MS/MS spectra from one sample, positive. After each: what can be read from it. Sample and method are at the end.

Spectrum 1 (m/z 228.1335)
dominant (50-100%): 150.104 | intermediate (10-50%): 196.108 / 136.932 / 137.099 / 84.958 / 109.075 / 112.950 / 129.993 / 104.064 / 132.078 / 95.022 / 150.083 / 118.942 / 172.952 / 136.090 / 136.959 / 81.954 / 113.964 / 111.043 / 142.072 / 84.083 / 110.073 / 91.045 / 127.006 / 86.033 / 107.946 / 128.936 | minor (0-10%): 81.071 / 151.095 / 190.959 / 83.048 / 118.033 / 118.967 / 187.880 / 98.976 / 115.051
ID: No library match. No confident formula. Losses from the precursor: CH4O to 196.108. Small ions: 81.071 C6H9+. Retention time: 1.3 min.

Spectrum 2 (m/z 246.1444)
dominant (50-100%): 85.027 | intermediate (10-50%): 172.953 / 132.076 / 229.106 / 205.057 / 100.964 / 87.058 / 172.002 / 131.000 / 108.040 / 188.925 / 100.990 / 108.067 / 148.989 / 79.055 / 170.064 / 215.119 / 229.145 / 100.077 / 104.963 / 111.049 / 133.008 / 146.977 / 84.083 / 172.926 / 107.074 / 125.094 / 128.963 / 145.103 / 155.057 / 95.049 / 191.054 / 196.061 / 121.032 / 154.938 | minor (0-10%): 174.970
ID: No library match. No confident formula. Small ions: 100.077 C5H10NO+, 79.055 C6H7+. Retention time: 1.4 min.

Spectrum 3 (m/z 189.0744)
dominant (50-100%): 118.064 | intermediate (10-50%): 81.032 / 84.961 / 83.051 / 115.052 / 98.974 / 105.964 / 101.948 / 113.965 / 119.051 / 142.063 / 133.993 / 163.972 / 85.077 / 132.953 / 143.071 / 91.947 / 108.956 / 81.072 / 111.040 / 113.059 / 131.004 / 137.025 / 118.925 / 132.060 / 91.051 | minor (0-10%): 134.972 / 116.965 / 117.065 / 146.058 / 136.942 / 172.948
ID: Ion formula probably C11H10NO2+. The selected precursor is its M+1 isotope peak. Retention time: 1.9 min.

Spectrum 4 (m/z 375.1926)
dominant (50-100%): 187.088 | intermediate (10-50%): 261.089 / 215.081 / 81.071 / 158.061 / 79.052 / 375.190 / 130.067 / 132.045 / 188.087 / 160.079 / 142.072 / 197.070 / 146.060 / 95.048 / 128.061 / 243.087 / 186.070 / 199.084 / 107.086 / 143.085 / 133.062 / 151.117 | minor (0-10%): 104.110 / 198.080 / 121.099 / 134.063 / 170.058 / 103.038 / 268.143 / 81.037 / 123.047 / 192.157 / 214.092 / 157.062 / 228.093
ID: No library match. No confident formula. Small ions: 107.086 C8H11+, 103.038 C4H7O3+, 81.071 C6H9+. Retention time: 2.5 min.

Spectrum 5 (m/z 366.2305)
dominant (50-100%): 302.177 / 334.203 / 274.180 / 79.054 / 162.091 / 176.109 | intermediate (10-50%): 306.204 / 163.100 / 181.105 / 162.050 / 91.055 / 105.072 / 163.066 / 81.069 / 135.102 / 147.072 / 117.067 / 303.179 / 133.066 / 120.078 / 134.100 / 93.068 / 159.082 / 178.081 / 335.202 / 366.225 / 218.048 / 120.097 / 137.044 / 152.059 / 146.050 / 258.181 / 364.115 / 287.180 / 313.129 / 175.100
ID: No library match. Formula candidates: C17H36NO5S+ (score 0.23, explains 87%). Losses from the precursor: CH4O to 334.203. Small ions: 91.055 C7H7+. Often a marker: 91.055 (benzyl or tropylium); isomers are possible. Retention time: 2.6 min.

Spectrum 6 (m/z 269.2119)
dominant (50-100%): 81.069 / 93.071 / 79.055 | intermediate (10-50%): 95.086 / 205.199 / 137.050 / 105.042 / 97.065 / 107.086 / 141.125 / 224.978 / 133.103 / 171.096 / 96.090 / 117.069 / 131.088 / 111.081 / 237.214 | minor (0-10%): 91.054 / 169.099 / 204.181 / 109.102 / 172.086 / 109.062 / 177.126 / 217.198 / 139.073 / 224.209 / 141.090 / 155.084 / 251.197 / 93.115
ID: Ion formula probably C16H29O3+. Retention time: 3.9 min.
Annotated peaks: 141.090: C8H13O2+ | 117.069: C9H9+ | 111.081: C7H11O+ | 109.102: C8H13+ | 107.086: C8H11+ | 97.065: C6H9O+ | 95.086: C7H11+ | 93.071: C7H9+ | 91.054: C7H7+ | 81.069: C6H9+ | 79.055: C6H7+

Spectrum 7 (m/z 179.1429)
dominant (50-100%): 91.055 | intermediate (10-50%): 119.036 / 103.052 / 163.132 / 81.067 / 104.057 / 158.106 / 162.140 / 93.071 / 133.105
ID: Ion C12H19O+, likely [M+H]+ of C12H18O; structure open. Retention time: 4.0 min.
Possible structures for C12H18O [M+H]+ (probability): 0.11 (2-methoxy-3-methylbutyl)benzene, COC(Cc1ccccc1)C(C)C | 0.89 not listed
Annotated peaks: 93.071: C7H9+ | 91.055: C7H7+

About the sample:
Organism: Mus musculus
Acquired on: maXis
Health: uninfected control
Material: heart tissue
Study: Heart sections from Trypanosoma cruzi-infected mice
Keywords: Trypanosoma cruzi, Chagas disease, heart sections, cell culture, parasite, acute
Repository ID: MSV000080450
